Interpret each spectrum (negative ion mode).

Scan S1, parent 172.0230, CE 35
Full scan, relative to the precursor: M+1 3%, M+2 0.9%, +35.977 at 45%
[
- 74.0242 <3232> (C2H4NO2- glycinate)
- 104.0347 <10000> (C3H6NO3-)
]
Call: Likely SERINE, NC(CO)C(=O)O (C3H7NO3, [M-H+HCOONa]-). Class: Carboxylic acids and derivatives. Another ion of the same compound would help confirm this. (p = 0.83). Retention 40 s.

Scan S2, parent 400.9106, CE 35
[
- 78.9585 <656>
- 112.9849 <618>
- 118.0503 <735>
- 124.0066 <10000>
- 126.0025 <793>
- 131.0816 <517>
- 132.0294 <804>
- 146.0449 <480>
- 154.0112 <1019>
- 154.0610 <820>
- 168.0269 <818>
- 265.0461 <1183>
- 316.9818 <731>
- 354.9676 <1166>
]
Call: Probably not a sample metabolite as such: salt cluster ion, C6O6F9NaK-. A better scan would help confirm this. (p = 0.92) The spectrum may be mixed. Retention 40 s.

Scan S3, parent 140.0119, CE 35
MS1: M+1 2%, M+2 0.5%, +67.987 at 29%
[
- 78.9585 <10000> (O3P-)
- 140.0110 <322> (precursor)
]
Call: Tentative composition C2H7NO4P-. Possibly formed in the source. (p = 0.84). Retention 41 s.

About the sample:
Species: Homo sapiens
Instrument: Thermo Fusion Tribrid Orbitrap
Preparation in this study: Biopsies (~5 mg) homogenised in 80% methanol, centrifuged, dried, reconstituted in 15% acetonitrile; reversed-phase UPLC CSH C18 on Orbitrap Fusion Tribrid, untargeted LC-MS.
This injection: material: colon biopsy; clinical group: ulcerative colitis; treatment: before FMT-AID; factor: Pre-FMT; chromatography: Reversed phase; ACQUITY UPLC CSH C18 (100 x 1 mm, 1.7 um)
Dataset: Assessment of the effects of Faecal microbiota transplantation with anti-inflammatory diet (FMT-AID) on mucosal metabolome in patients with ulcerative colitis.
